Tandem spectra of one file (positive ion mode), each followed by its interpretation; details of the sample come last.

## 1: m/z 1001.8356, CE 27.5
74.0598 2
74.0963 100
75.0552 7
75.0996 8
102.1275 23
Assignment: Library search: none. Formula: undetermined. Small ions: 102.1275 C6H16N+, 75.0552 C2H7N2O+, 74.0963 C4H12N+.

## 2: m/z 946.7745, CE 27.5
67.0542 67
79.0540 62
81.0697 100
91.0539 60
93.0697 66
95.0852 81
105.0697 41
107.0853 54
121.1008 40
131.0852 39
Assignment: Tentative composition C61H102NO6+.

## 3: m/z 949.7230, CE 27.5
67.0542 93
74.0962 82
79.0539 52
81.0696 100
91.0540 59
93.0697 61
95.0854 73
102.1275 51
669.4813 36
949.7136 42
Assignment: Tentative composition C61H98NaO6+.
Peak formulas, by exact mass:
- 949.7136 C61H98NaO6+ (precursor)
- 95.0854 C7H11+
- 93.0697 C7H9+
- 91.0540 C7H7+
- 81.0696 C6H9+
- 79.0539 C6H7+
- 67.0542 C5H7+

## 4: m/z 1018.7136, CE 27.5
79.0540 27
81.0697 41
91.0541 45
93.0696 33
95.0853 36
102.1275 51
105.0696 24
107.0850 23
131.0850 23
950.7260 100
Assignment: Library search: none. Formula: undetermined. Small ions: 131.0850 C10H11+, 107.0850 C8H11+, 105.0696 C8H9+, 102.1275 C6H16N+, 95.0853 C7H11+, 93.0696 C7H9+, 91.0541 C7H7+, 81.0697 C6H9+, 79.0540 C6H7+. Possible markers: 91.0541 (benzyl or tropylium).

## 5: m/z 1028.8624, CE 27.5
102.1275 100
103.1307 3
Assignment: Tentative composition C67H114NO6+. Estimated probability 0.68.

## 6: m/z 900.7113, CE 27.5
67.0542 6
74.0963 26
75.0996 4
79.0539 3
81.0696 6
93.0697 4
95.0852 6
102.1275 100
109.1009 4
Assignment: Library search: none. Formula: undetermined. Small ions: 102.1275 C6H16N+, 95.0852 C7H11+, 81.0696 C6H9+, 74.0963 C4H12N+, 67.0542 C5H7+.

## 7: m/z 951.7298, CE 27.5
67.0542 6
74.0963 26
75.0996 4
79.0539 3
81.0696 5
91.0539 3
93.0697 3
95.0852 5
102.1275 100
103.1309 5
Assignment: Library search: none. Formula: undetermined. Small ions: 102.1275 C6H16N+, 74.0963 C4H12N+, 67.0542 C5H7+.

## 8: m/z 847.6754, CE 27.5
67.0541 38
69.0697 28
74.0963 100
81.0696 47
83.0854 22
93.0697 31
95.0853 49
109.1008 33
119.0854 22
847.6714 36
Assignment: Tentative composition C53H92NaO6+. Estimated probability 0.80.
Peak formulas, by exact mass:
- 847.6714 C53H92NaO6+ (precursor)
- 119.0854 C9H11+
- 109.1008 C8H13+
- 95.0853 C7H11+
- 93.0697 C7H9+
- 83.0854 C6H11+
- 81.0696 C6H9+
- 69.0697 C5H9+
- 67.0541 C5H7+

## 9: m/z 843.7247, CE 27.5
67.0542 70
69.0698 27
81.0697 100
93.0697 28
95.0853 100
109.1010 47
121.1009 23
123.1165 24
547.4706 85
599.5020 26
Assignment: Tentative composition C53H96NO6+.

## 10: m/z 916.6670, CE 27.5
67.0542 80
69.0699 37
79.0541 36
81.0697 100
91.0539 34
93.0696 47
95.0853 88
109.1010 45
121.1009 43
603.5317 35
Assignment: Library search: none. Formula: undetermined. Small ions: 121.1009 C9H13+, 109.1010 C8H13+, 95.0853 C7H11+, 93.0696 C7H9+, 91.0539 C7H7+, 81.0697 C6H9+, 79.0541 C6H7+, 69.0699 C5H9+, 67.0542 C5H7+. Possible markers: 91.0539 (benzyl or tropylium).

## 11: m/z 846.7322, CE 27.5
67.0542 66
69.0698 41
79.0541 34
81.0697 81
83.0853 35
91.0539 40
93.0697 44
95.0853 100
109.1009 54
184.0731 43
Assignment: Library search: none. Formula: undetermined. Small ions: 109.1009 C8H13+, 95.0853 C7H11+, 93.0697 C7H9+, 91.0539 C7H7+, 83.0853 C6H11+, 81.0697 C6H9+, 79.0541 C6H7+, 69.0698 C5H9+, 67.0542 C5H7+. Possible markers: 91.0539 (benzyl or tropylium).

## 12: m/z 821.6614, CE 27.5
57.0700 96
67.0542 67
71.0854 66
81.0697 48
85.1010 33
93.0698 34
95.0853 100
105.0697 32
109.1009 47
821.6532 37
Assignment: Tentative composition C51H90NaO6+.
Peak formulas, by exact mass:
- 821.6532 C51H90NaO6+ (precursor)
- 109.1009 C8H13+
- 105.0697 C8H9+
- 95.0853 C7H11+
- 93.0698 C7H9+
- 85.1010 C6H13+
- 81.0697 C6H9+
- 71.0854 C5H11+
- 67.0542 C5H7+
- 57.0700 C4H9+

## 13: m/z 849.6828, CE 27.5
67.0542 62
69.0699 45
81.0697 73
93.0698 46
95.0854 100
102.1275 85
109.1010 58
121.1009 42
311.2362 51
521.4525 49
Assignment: Tentative composition C53H92NaO6+. What was isolated is the M+2 isotope of that ion. Estimated probability 0.52.

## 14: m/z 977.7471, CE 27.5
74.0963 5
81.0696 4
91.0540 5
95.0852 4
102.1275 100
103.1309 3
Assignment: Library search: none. Formula: undetermined. Small ions: 102.1275 C6H16N+, 74.0963 C4H12N+.

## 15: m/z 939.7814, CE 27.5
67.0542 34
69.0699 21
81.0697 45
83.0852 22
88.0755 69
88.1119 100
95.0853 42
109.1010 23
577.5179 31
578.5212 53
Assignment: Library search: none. Formula: undetermined. Small ions: 109.1010 C8H13+, 95.0853 C7H11+, 88.1119 C5H14N+, 88.0755 C4H10NO+, 83.0852 C6H11+, 81.0697 C6H9+, 69.0699 C5H9+, 67.0542 C5H7+.

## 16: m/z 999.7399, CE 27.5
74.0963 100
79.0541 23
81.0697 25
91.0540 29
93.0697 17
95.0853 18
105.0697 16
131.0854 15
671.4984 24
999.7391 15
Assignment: The ion is C65H100NaO6+. Likely class: Glycerolipids. This ion alone may not settle the call. Estimated probability 0.98.
Peak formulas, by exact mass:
- 999.7391 C65H100NaO6+ (precursor)
- 671.4984 C43H68NaO4+
- 131.0854 C10H11+
- 105.0697 C8H9+
- 95.0853 C7H11+
- 93.0697 C7H9+
- 91.0540 C7H7+
- 81.0697 C6H9+
- 79.0541 C6H7+

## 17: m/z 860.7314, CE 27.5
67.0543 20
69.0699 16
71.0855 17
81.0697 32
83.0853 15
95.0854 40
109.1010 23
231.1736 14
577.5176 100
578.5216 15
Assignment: Tentative composition C53H98NO7+. This ion alone may not settle the call. Estimated probability 0.74.
Peak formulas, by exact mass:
- 577.5176 C37H69O4+
- 231.1736 C16H23O+
- 109.1010 C8H13+
- 95.0854 C7H11+
- 83.0853 C6H11+
- 81.0697 C6H9+
- 71.0855 C5H11+
- 69.0699 C5H9+
- 67.0543 C5H7+

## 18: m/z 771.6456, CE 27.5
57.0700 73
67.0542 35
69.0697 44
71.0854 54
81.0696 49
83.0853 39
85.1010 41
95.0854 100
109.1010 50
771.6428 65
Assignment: C47H88NaO6+; most likely C47H88O6 as [M+Na]+. No structure assigned. Likely class: Glycerolipids. Estimated probability 0.75.
Peak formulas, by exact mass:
- 771.6428 C47H88NaO6+ (precursor)
- 109.1010 C8H13+
- 95.0854 C7H11+
- 85.1010 C6H13+
- 83.0853 C6H11+
- 81.0696 C6H9+
- 71.0854 C5H11+
- 69.0697 C5H9+
- 67.0542 C5H7+
- 57.0700 C4H9+

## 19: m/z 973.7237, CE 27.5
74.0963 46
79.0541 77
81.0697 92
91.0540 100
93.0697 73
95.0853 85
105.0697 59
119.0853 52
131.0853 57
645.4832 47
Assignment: Tentative composition C63H98NaO6+.
Peak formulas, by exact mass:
- 645.4832 C41H66NaO4+
- 131.0853 C10H11+
- 119.0853 C9H11+
- 105.0697 C8H9+
- 95.0853 C7H11+
- 93.0697 C7H9+
- 91.0540 C7H7+
- 81.0697 C6H9+
- 79.0541 C6H7+

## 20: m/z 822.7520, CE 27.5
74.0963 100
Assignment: Tentative composition C51H100NO6+. Estimated probability 0.61.

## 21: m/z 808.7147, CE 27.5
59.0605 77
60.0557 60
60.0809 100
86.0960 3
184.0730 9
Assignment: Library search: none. Formula: undetermined. Small ions: 60.0809 C3H10N+, 59.0605 C2H7N2+.

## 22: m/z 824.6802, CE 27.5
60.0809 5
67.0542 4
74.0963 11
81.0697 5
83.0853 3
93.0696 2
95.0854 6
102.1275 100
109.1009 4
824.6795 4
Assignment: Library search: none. Formula: undetermined. Small ions: 102.1275 C6H16N+, 95.0854 C7H11+, 81.0697 C6H9+, 74.0963 C4H12N+.

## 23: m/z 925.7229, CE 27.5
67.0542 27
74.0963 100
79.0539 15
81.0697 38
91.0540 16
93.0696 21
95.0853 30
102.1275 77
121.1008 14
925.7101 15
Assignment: Tentative composition C59H98NaO6+. Estimated probability 0.59.
Peak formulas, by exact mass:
- 121.1008 C9H13+
- 95.0853 C7H11+
- 93.0696 C7H9+
- 91.0540 C7H7+
- 81.0697 C6H9+
- 79.0539 C6H7+
- 67.0542 C5H7+

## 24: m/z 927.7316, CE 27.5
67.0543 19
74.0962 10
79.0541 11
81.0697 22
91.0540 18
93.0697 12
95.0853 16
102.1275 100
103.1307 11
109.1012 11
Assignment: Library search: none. Formula: undetermined. Small ions: 109.1012 C8H13+, 102.1275 C6H16N+, 95.0853 C7H11+, 93.0697 C7H9+, 91.0540 C7H7+, 81.0697 C6H9+, 79.0541 C6H7+, 74.0962 C4H12N+, 67.0543 C5H7+. Possible markers: 91.0540 (benzyl or tropylium).

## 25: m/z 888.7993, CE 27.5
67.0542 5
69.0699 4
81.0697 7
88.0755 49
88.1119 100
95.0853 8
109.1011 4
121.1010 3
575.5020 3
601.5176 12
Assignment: Tentative composition C56H106NO6+. This spectrum alone may not be enough to confirm it. Estimated probability 0.63.
Peak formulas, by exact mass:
- 601.5176 C39H69O4+
- 109.1011 C8H13+
- 95.0853 C7H11+
- 81.0697 C6H9+
- 67.0542 C5H7+

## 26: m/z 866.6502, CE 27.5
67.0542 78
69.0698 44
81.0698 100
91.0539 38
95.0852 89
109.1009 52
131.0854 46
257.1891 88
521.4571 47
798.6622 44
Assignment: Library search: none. Formula: undetermined. Small ions: 131.0854 C10H11+, 109.1009 C8H13+, 95.0852 C7H11+, 91.0539 C7H7+, 81.0698 C6H9+, 69.0698 C5H9+, 67.0542 C5H7+. Possible markers: 91.0539 (benzyl or tropylium).

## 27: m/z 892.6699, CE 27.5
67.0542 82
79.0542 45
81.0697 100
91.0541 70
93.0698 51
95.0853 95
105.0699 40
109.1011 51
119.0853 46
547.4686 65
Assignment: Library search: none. Formula: undetermined. Small ions: 119.0853 C9H11+, 109.1011 C8H13+, 105.0699 C8H9+, 95.0853 C7H11+, 93.0698 C7H9+, 91.0541 C7H7+, 81.0697 C6H9+, 79.0542 C6H7+, 67.0542 C5H7+. Possible markers: 91.0541 (benzyl or tropylium).

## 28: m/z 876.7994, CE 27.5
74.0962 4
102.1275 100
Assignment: Tentative composition C55H106NO6+. Estimated probability 0.84.

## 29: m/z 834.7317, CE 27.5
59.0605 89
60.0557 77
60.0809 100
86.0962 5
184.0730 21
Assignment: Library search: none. Formula: undetermined. Small ions: 86.0962 C5H12N+, 60.0809 C3H10N+, 59.0605 C2H7N2+.

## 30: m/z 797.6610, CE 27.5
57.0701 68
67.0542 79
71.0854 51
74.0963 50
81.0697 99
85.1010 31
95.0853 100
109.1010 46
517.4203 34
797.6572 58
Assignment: C49H90NaO6+; most likely C49H90O6 as [M+Na]+. No structure assigned. Likely class: Glycerolipids. Estimated probability 0.89.
Peak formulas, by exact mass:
- 797.6572 C49H90NaO6+ (precursor)
- 517.4203 C31H58NaO4+
- 109.1010 C8H13+
- 95.0853 C7H11+
- 85.1010 C6H13+
- 81.0697 C6H9+
- 71.0854 C5H11+
- 67.0542 C5H7+
- 57.0701 C4H9+

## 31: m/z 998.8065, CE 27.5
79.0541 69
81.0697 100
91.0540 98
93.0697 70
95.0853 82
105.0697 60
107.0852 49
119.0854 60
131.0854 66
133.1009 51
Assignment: Tentative composition C65H106NO6+.

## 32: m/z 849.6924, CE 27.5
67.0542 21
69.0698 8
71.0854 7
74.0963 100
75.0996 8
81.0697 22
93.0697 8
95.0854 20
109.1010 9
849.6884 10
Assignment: The ion is C53H94NaO6+. This ion alone may not settle the call. Some main peaks are unassigned, so the spectrum may be mixed.

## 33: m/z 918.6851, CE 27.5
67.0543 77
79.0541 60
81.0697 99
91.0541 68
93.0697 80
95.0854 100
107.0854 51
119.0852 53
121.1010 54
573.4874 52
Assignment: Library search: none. Formula: undetermined. Small ions: 121.1010 C9H13+, 119.0852 C9H11+, 107.0854 C8H11+, 95.0854 C7H11+, 93.0697 C7H9+, 91.0541 C7H7+, 81.0697 C6H9+, 79.0541 C6H7+, 67.0543 C5H7+. Possible markers: 91.0541 (benzyl or tropylium).

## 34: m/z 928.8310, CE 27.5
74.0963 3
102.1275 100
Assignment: Tentative composition C59H110NO6+. Likely class: Glycerolipids. Estimated probability 0.84.
